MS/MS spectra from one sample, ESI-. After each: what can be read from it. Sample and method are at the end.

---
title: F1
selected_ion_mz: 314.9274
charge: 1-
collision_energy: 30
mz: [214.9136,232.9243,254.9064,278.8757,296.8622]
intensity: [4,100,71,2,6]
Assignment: Reads as inorganic or metal-containing ion. Retention time: 139 s.

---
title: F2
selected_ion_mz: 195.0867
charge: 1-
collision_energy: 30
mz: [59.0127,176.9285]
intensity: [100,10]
ann: ["C2H3O2-",null]
Assignment: Ion formula probably C7H15O6-. Retention time: 141 s.

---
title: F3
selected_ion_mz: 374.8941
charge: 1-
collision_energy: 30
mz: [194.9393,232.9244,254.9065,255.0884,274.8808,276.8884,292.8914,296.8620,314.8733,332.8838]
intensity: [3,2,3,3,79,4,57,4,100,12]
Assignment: Reads as inorganic or metal-containing ion. Retention time: 141 s.

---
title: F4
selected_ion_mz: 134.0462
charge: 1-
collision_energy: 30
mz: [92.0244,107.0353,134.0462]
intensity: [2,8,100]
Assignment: Reads as inorganic or metal-containing ion. A better scan would help confirm this. Retention time: 141 s.

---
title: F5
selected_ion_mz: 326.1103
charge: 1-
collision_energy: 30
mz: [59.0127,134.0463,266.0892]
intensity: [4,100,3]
ann: ["C2H3O2-","C5H4N5- deprotonated adenine",null]
Assignment: Likely Adenosine, Nc1ncnc2c1ncn2C1OC(CO)C(O)C1O (C10H13N5O4, [M+CH3COO]-). Retention time: 144 s.
Possible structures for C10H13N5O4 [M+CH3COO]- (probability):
- Adenosine, Nc1ncnc2c1ncn2C1OC(CO)C(O)C1O 0.72
- something else 0.28

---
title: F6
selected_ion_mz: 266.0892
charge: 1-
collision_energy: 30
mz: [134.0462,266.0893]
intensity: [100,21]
ann: ["C5H4N5-","C10H12N5O4- precursor"]
Assignment: [M-H]- of C10H13N5O4; probably Adenosine, Nc1ncnc2c1ncn2C1OC(CO)C(O)C1O or a near isomer. Retention time: 146 s.
Possible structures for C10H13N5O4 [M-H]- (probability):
- Adenosine, Nc1ncnc2c1ncn2C1OC(CO)C(O)C1O 0.49
- Nc1nncc2c1ncn2C1OC(CO)C(O)C1O 0.05
- something else 0.46

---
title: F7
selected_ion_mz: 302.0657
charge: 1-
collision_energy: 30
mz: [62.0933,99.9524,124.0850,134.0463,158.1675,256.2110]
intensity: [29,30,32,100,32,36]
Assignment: Tentatively Adenosine, Nc1ncnc2c1ncn2C1OC(CO)C(O)C1O (C10H13N5O4, [M+Cl]-). Retention time: 147 s.

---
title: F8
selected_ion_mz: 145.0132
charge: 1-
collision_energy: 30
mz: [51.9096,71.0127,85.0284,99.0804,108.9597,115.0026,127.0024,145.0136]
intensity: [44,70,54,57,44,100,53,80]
ann: [null,"C3H3O2- loss of C2H2O3",null,null,null,"C4H3O4- loss of CH2O","C5H3O4- loss of H2O","C5H5O5- precursor"]
Assignment: Ion formula probably C5H5O5-. The spectrum may be mixed. Retention time: 161 s.

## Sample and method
Species: Mus musculus
MS platform: Thermo Q Exactive HF-X Orbitrap
Study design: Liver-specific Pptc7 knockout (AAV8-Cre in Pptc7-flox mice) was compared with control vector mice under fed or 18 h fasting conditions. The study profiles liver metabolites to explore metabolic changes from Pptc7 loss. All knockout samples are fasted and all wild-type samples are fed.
Genotype: wild type
Extract: acetonitrile/methanol/water 4/4/2
Treatment: fed (control)
Material: Liver
Method: HILIC negative mode
Title: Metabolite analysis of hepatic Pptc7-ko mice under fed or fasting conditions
